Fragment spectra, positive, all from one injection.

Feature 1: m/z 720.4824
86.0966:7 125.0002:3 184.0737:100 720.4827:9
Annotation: Assigned ions: 184.0737 C5H15NO4P+, 86.0966 C5H12N+. Best ion formula, uncertain: C37H71NO10P+. Confidence 0.75. Retention time: 2.2 min. Collision energy 30.

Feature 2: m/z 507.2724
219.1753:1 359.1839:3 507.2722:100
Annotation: Fragment formulas: 359.1839 C19H28NaO5+, 219.1753 C15H23O+. [M+Na]+ of C29H40O6; a weak lead is CCCc1ccc(C2OC(C(O)CO)C3OC(c4ccc(CCC)cc4)OC(CCC)C3O2)cc1 or something close to it. Confidence 0.61. Retention time: 2.1 min. Collision energy 30.
Ranked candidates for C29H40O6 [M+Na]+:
CCCc1ccc(C2OC(C(O)CO)C3OC(c4ccc(CCC)cc4)OC(CCC)C3O2)cc1 (46%)
none of these (54%)

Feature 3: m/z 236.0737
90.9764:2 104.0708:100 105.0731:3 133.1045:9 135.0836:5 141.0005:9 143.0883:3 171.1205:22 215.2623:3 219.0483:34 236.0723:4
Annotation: Best ion formula, uncertain: C12H14NO2S+. Another ion of the same compound would help confirm this. Confidence 0.80. Retention time: 1.9 min. Collision energy 30.

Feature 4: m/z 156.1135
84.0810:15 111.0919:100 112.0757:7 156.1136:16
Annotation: Assigned ions: 112.0757 C6H10NO+, 111.0919 C6H11N2+, 84.0810 C5H10N+. C7H14N3O+; most likely C7H13N3O as [M+H]+. No structure assigned. Confidence 0.71. Retention time: 2.2 min. Collision energy 30.

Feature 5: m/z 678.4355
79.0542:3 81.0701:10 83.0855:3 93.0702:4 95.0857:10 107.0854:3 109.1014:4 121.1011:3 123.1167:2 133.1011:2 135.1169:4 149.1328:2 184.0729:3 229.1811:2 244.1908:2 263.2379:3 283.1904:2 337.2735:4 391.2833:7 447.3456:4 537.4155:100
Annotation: Main product ions: 537.4155 C32H57O6+, 337.2735 C21H37O3+, 95.0857 C7H11+, 93.0702 C7H9+, 81.0701 C6H9+. Best ion formula, uncertain: C34H65NO10P+. Confidence 0.80. Retention time: 2.3 min. Collision energy 30.

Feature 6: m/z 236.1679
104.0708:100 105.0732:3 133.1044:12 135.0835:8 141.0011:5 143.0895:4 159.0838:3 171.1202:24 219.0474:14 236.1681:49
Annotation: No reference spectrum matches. Tentative formulas, best first: C11H26NO2S+ 0.83. Top candidate: [M+H]+ of C11H25NO2S. Assuming C11H26NO2S+: fragment formulas: 171.1202 C10H19S+, 104.0708 C4H10NO2+. Retention time: 2.2 min. Collision energy 30.

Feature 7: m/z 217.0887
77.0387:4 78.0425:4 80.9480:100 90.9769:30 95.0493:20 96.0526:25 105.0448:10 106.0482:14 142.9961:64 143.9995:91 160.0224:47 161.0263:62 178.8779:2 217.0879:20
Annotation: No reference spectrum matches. No confident formula. Losses from the precursor: C4H8 to 161.0263. By mass alone: 95.0493 C6H7O+. Retention time: 2.2 min. Collision energy 30.

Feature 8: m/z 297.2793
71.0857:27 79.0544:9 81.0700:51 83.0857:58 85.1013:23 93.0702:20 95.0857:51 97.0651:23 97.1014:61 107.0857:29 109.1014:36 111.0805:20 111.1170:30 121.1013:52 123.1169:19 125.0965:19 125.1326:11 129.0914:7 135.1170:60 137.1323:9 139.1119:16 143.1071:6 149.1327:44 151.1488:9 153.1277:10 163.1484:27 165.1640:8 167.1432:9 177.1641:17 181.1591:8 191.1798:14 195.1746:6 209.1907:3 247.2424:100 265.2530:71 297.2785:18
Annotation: Fragments: 265.2530 C18H33O+, 247.2424 C18H31+, 135.1170 C10H15+, 97.1014 C7H13+, 83.0857 C6H11+, 81.0700 C6H9+. C19H37O2+; most likely C19H36O2 as [M+H]+. No structure assigned. Confidence 0.84. Retention time: 2.4 min. Collision energy 30.

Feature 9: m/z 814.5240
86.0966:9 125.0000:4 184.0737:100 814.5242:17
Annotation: Assigned ions: 184.0737 C5H15NO4P+, 125.0000 C2H6O4P+, 86.0966 C5H12N+. Best ion formula, uncertain: C43H77NO11P+. Class: Glycerophospholipids. Confidence 0.68. Retention time: 2.3 min. Collision energy 30.

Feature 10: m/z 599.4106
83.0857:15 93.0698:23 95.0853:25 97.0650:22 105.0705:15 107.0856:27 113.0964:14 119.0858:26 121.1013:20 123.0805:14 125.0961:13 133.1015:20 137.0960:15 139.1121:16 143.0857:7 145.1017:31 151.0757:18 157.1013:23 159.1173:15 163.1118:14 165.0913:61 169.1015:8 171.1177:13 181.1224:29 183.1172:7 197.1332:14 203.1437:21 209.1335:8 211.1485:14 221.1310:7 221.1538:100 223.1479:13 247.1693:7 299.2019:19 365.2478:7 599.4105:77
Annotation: Fragment formulas: 221.1538 C14H21O2+, 181.1224 C11H17O2+, 165.0913 C10H13O2+, 145.1017 C11H13+, 119.0858 C9H11+, 107.0856 C8H11+. Best ion formula, uncertain: C40H55O4+. Confidence 0.81. Retention time: 2.0 min. Collision energy 30.

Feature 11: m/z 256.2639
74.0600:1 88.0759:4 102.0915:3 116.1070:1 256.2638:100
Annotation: Fragment formulas: 102.0915 C5H12NO+, 88.0759 C4H10NO+. [M+H]+ of C16H33NO; a weak lead is Palmitamide, CCCCCCCCCCCCCCCC(N)=O or something close to it. Confidence 0.52. Retention time: 2.3 min. Collision energy 30.
Ranked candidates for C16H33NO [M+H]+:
Palmitamide, CCCCCCCCCCCCCCCC(N)=O (34%)
N-tetradecylacetamide, CCCCCCCCCCCCCCNC(C)=O (4%)
none of these (62%)

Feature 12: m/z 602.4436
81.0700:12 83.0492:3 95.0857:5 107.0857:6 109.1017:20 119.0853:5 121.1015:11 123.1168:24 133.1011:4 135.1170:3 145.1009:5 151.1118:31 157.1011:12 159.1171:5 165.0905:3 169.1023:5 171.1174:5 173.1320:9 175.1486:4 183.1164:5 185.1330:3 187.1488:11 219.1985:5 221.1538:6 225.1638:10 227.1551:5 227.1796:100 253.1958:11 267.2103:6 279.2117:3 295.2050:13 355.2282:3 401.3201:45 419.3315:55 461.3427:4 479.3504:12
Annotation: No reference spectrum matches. No confident formula. By mass alone: 159.1171 C12H15+, 157.1011 C12H13+, 151.1118 C10H15O+, 123.1168 C9H15+, 109.1017 C8H13+, 107.0857 C8H11+, 95.0857 C7H11+, 81.0700 C6H9+. Retention time: 2.0 min. Collision energy 30.

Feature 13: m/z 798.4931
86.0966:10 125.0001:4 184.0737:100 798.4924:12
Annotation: Peaks explained: 184.0737 C5H15NO4P+, 86.0966 C5H12N+. Best ion formula, uncertain: C42H73NO11P+. Confidence 0.70. Retention time: 2.0 min. Collision energy 30.

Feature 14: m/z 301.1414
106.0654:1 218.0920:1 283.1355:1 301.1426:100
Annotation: Ion formula C16H22NaO4+; adduct and structure open. Another ion of the same compound would help confirm this. Retention time: 2.2 min. Collision energy 30.

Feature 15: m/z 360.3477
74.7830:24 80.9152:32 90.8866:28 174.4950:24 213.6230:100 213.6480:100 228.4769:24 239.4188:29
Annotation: Best ion formula, uncertain: C21H46NO3+. A better scan would help confirm this. Some main peaks are unassigned, so the spectrum may be mixed. Retention time: 2.4 min. Collision energy 30.

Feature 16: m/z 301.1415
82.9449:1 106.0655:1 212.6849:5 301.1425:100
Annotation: Ion formula C16H22NaO4+; adduct and structure open. A better scan would help confirm this. Retention time: 2.0 min. Collision energy 30.

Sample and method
Sample origin: Arabidopsis thaliana
Mass spectrometer: Thermo Q Exactive HF hybrid Orbitrap
Method: lipidomics, CSH C18, positive mode
Material: plant tissue
Project: Arabidopsis Nit1 knockout metabolomics
